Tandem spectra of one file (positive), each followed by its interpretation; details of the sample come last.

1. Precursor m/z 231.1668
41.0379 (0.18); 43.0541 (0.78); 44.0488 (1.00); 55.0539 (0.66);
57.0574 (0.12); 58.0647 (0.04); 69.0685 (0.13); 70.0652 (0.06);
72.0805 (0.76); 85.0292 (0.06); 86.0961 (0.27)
Unassigned. Eluted at 1.8 min.

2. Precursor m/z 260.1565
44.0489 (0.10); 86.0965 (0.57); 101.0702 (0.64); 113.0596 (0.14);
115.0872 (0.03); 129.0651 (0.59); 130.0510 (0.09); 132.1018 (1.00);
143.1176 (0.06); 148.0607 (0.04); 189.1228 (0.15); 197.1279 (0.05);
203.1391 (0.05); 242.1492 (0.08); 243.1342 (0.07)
Small ions: 86.0965 C5H12N+, 44.0489 C2H6N+. Commonly read as 86.0965 (leucine or isoleucine immonium), though other structures fit. Eluted at 1.8 min.

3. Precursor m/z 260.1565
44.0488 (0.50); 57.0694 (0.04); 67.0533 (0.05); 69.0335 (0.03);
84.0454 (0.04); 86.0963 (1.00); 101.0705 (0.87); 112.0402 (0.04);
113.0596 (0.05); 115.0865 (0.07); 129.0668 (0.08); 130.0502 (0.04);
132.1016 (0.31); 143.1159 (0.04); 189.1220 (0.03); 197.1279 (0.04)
Small ions: 86.0963 C5H12N+, 44.0488 C2H6N+. Commonly read as 86.0963 (leucine or isoleucine immonium), though other structures fit. Eluted at 1.8 min.

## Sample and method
Sample origin: Penicillium atrosanguineum
MS platform: 6545 Q-TOF LC/MS
Preparation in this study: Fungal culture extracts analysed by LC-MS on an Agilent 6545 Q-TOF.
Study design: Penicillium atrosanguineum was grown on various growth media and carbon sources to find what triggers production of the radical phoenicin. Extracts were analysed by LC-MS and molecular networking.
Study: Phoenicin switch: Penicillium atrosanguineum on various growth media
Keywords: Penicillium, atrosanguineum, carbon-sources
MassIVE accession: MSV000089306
